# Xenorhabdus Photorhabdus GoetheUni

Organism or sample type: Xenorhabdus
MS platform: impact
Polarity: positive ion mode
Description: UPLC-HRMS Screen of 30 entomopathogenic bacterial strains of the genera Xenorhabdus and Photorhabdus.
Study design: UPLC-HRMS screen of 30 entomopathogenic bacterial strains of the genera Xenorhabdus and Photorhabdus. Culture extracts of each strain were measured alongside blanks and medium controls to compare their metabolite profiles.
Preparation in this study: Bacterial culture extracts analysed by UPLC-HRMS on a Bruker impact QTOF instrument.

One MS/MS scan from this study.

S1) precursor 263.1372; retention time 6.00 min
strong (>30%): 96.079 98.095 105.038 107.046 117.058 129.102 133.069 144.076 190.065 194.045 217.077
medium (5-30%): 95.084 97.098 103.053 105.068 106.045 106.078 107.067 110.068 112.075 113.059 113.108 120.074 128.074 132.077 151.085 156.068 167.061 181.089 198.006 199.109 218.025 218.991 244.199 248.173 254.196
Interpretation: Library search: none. Candidate ion formulas, none certain: C14H19N2O3+ (50% of fragment height). Fragments with one fitting formula: 129.102 C6H13N2O+, 98.095 C6H12N+.
